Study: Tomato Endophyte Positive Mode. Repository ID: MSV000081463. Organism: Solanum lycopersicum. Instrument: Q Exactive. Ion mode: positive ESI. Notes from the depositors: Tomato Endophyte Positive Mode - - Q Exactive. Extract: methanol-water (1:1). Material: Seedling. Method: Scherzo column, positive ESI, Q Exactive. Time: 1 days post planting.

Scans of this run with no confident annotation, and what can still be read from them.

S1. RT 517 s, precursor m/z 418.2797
strong (>30%): 84.0809 418.2804 [C21H40NO7+ (precursor)]
medium (5-30%): 70.0654 126.1277 144.1020 161.1327 [C12H17+] 162.1360 255.2109 [C19H27+] 256.2140 274.2247 399.3456 400.3488
weak (<5%): 81.0700 105.0698 [C8H9+] 107.0855 114.0914 124.1123 127.1314 133.1012 147.1169 [C11H15+] 148.1203 159.1169 160.1205 163.1391 257.2173 273.2210 [C19H29O+] 275.2281 288.1438
Identity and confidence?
Best ion formula, uncertain: C21H40NO7+. A better scan would help confirm this. Estimated probability 0.75.

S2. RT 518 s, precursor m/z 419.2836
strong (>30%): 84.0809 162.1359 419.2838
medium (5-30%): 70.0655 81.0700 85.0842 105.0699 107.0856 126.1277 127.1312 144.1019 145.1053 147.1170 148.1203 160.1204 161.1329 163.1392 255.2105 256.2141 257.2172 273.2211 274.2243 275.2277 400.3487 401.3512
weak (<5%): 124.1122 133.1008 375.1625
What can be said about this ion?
Fragments with one fitting formula: 161.1329 C12H17+, 147.1170 C11H15+, 144.1019 C7H14NO2+, 126.1277 C8H16N+, 107.0856 C8H11+, 105.0699 C8H9+, 84.0809 C5H10N+, 81.0700 C6H9+, 70.0655 C4H8N+. Often a marker: 84.0809 (lysine or pipecolate immonium); isomers are possible.

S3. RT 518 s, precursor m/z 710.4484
strong (>30%): 710.4481 [C38H64NO11+ (precursor)]
medium (5-30%): 70.0655 [C4H8N+] 73.0287 [C3H5O2+] 85.0285 [C4H5O2+] 97.0285 [C5H5O2+] 126.1278 [C8H16N+] 147.1169 [C11H15+] 161.1326 [C12H17+] 255.2106 [C19H27+] 692.4383 [C38H62NO10+ (loss of H2O)]
weak (<5%): 81.0702 [C6H9+] 91.0391 [C3H7O3+] 93.0699 [C7H9+] 95.0855 [C7H11+] 105.0700 [C8H9+] 107.0855 [C8H11+] 109.1013 [C8H13+] 114.0914 [C6H12NO+] 115.0390 [C5H7O3+] 119.0857 [C9H11+] 121.1011 [C9H13+] 124.1122 [C8H14N+] 133.1013 [C10H13+] 145.1013 [C11H13+] 159.1170 [C12H15+] 173.1326 [C13H17+] 271.2059 [C19H27O+] 272.2083
Best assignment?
Tentatively CC1CCC2(NC1)OC1CC3C4CCC5CC(OC6OC(CO)C(OC7OCC(O)C(O)C7O)C(O)C6O)CCC5(C)C4CCC3(C)C1C2C or a related isomer (C38H63NO11, [M+H]+). Class: Steroids and steroid derivatives. Estimated probability 0.51.
Ranked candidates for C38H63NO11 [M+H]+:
CC1CCC2(NC1)OC1CC3C4CCC5CC(OC6OC(CO)C(OC7OCC(O)C(O)C7O)C(O)C6O)CCC5(C)C4CCC3(C)C1C2C: 0.33
CC1CCC2(NC1)OC1CC3C4CCC5CC(OC6OC(CO)C(O)C(OC7OCC(O)C(O)C7O)C6O)CCC5(C)C4CCC3(C)C1C2C: 0.04
CC1CCC2(NC1)OC1CC3C4CCC5CC(OC6OC(COC7OCC(O)C(O)C7O)C(O)C(O)C6O)CCC5(C)C4CCC3(C)C1C2C: 0.03
something else: 0.60

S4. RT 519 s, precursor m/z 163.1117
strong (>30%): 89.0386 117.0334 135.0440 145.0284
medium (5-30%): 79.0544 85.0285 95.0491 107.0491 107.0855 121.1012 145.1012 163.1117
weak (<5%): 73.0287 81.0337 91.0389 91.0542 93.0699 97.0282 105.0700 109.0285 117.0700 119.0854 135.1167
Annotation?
Composition C11H15O+; not identified further. Much of the strong signal is not assigned to this ion.

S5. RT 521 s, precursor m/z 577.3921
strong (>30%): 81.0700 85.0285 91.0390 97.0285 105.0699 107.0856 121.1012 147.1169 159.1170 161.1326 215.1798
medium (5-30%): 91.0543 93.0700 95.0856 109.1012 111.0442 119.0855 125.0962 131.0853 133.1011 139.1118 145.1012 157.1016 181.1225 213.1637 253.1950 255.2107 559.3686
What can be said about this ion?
Likely formula C33H53NO7 ([M+H]+, ion C33H54NO7+). Class: Steroids and steroid derivatives. What was isolated is the M+1 isotope of that ion. Estimated probability 0.83.

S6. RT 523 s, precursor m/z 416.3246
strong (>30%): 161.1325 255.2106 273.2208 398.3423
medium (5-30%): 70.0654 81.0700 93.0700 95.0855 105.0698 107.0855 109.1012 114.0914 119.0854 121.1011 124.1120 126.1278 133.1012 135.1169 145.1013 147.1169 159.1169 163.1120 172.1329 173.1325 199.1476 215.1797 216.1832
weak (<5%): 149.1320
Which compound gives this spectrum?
Fragments with one fitting formula: 173.1325 C13H17+, 163.1120 C11H15O+, 161.1325 C12H17+, 159.1169 C12H15+, 147.1169 C11H15+, 145.1013 C11H13+, 135.1169 C10H15+, 133.1012 C10H13+, 126.1278 C8H16N+, 124.1120 C8H14N+, 121.1011 C9H13+, 119.0854 C9H11+, 114.0914 C6H12NO+, 109.1012 C8H13+, 107.0855 C8H11+, 105.0698 C8H9+, 95.0855 C7H11+, 93.0700 C7H9+, 81.0700 C6H9+, 70.0654 C4H8N+. Often a marker: 70.0654 (proline immonium); isomers are possible.

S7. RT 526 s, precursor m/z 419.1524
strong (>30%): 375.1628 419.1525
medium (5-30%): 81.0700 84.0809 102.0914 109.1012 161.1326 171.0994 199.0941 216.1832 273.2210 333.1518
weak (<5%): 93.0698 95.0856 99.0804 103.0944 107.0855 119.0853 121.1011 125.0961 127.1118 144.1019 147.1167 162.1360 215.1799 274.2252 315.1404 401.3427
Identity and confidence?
Precursor loses CO2 to 375.1628, C3H2O3 to 333.1518. Fragments with one fitting formula: 161.1326 C12H17+, 109.1012 C8H13+, 102.0914 C5H12NO+, 84.0809 C5H10N+, 81.0700 C6H9+.

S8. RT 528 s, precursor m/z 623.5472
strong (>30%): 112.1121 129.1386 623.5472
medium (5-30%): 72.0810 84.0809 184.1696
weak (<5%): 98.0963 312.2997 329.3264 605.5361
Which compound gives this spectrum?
Fragments with one fitting formula: 129.1386 C7H17N2+, 112.1121 C7H14N+, 84.0809 C5H10N+, 72.0810 C4H10N+. Often a marker: 84.0809 (lysine or pipecolate immonium); isomers are possible. Formula candidates: C36H71N4O4+ 0.27.

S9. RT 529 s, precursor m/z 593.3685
strong (>30%): 161.1325 [C12H17+] 255.2106 [C19H27+] 435.2743 [C25H39O6+]
medium (5-30%): 81.0700 [C6H9+] 85.0285 [C4H5O2+] 91.0390 [C3H7O3+] 95.0855 [C7H11+] 97.0284 [C5H5O2+] 99.0804 [C6H11O+] 105.0699 [C8H9+] 107.0855 [C8H11+] 109.1013 [C8H13+] 119.0855 [C9H11+] 121.1011 [C9H13+] 131.0856 [C10H11+] 133.1013 [C10H13+] 135.1168 [C10H15+] 145.1013 [C11H13+] 147.1168 [C11H15+] 157.1013 [C12H13+] 159.1169 [C12H15+] 173.1324 [C13H17+] 213.1638 [C16H21+] 273.1849 [C18H25O2+] 273.2209 [C19H29O+] 395.2935 [C27H39O2+] 413.3053 [C27H41O3+] 593.3670 [C33H53O9+ (precursor)]
What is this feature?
Likely formula C33H52O9 ([M+H]+, ion C33H53O9+). Class: Steroids and steroid derivatives. Estimated probability 0.71.

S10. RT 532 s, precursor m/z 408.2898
strong (>30%): 408.2898 [C27H38NO2+ (precursor)]
medium (5-30%): 93.0699 [C7H9+] 121.0648 [C8H9O+] 147.0804 [C10H11O+] 171.0806 [C12H11O+] 173.0961 [C12H13O+] 267.1740 [C19H23O+]
weak (<5%): 81.0701 [C6H9+] 84.0810 [C5H10N+] 91.0544 [C7H7+] 95.0854 [C7H11+] 105.0697 [C8H9+] 107.0855 [C8H11+] 112.1120 [C7H14N+] 117.0698 [C9H9+] 119.0856 [C9H11+] 121.1010 [C9H13+] 124.1122 [C8H14N+] 131.0853 [C10H11+] 133.1010 [C10H13+] 135.0804 [C9H11O+] 142.1228 [C8H16NO+] 145.1012 [C11H13+] 159.0805 [C11H11O+] 159.1168 [C12H15+] 161.0965 [C11H13O+] 175.1112 [C12H15O+] 185.0963 [C13H13O+]
Best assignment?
Likely formula C27H37NO2 ([M+H]+, ion C27H38NO2+). Estimated probability 0.87.

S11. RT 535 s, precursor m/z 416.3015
strong (>30%): 154.1227 [C9H16NO+] 161.1326 [C12H17+] 172.1332 [C9H18NO2+] 398.3414
medium (5-30%): 70.0654 74.0603 81.0701 [C6H9+] 85.0523 86.0601 93.0699 [C7H9+] 95.0855 [C7H11+] 98.0600 105.0698 [C8H9+] 107.0855 [C8H11+] 109.1011 [C8H13+] 111.0804 [C7H11O+] 124.1121 126.1277 133.1010 [C10H13+] 145.1011 [C11H13+] 147.1167 [C11H15+] 159.1169 [C12H15+] 198.1488 [C11H20NO2+] 216.1597 [C11H22NO3+] 255.2106 [C19H27+] 273.2209 [C19H29O+] 291.1951 416.3054 [C22H42NO6+ (precursor)]
Which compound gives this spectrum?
Best ion formula, uncertain: C22H42NO6+. This spectrum alone may not be enough to confirm it. Estimated probability 0.62.

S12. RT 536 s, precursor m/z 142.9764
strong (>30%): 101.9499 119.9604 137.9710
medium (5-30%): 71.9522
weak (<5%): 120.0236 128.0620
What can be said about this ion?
Likely inorganic or metal-containing ion. Estimated probability 0.80.

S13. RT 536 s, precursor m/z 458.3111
strong (>30%): 85.0285 [C4H5O2+] 97.0284 [C5H5O2+] 98.0601 [C5H8NO+] 147.1380 [C8H19O2+] 196.1332 [C11H18NO2+] 214.1438 [C11H20NO3+]
medium (5-30%): 70.0655 [C4H8N+] 73.0287 [C3H5O2+] 81.0701 [C6H9+] 84.0445 [C4H6NO+] 85.1013 [C6H13+] 86.0601 [C4H8NO+] 87.0441 [C4H7O2+] 93.0698 [C7H9+] 111.0805 [C7H11O+] 115.0390 [C5H7O3+] 127.0390 [C6H7O3+] 130.0499 [C5H8NO3+] 133.0495 [C5H9O4+] 145.0495 [C6H9O4+] 148.0605 [C5H10NO4+] 160.0430 275.2008 291.1953 447.3473
weak (<5%): 109.1012 [C8H13+] 128.1071 [C7H14NO+] 241.0703 [C11H13O6+]
Annotation?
Best ion formula, uncertain: C24H44NO7+. Estimated probability 0.52.

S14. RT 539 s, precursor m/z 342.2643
strong (>30%): 95.0855 [C7H11+] 182.1176 [C10H16NO2+] 310.2370 [C18H32NO3+ (loss of CH4O)] 342.2642 [C19H36NO4+ (precursor)]
medium (5-30%): 79.0544 [C6H7+] 81.0700 [C6H9+] 91.0543 [C7H7+] 93.0699 [C7H9+] 97.1013 [C7H13+] 107.0855 [C8H11+] 109.1011 [C8H13+] 112.1120 [C7H14N+] 119.0855 [C9H11+] 121.1013 [C9H13+] 125.0961 [C8H13O+] 145.0285 154.1228 [C9H16NO+] 164.1070 [C10H14NO+] 165.0911 [C10H13O2+] 177.0546 198.1488 [C11H20NO2+] 200.1281 [C10H18NO3+] 275.2001 [C18H27O2+ (loss of CH9NO2)] 292.2263 [C18H30NO2+ (loss of CH6O2)] 293.2106 [C18H29O3+ (loss of CH7NO)]
weak (<5%): 70.0654 [C4H8N+] 105.0699 [C8H9+] 127.1117 [C8H15O+]
What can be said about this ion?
Best ion formula, uncertain: C19H36NO4+. A better scan would help confirm this. Estimated probability 0.69.

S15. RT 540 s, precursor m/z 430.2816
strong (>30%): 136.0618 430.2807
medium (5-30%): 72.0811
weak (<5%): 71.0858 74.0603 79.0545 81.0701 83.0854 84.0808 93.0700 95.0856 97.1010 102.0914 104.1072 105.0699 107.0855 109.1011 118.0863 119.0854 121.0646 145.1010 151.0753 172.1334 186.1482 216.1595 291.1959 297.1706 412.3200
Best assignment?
Best ion formula, uncertain: C22H40NO7+. A better scan would help confirm this.
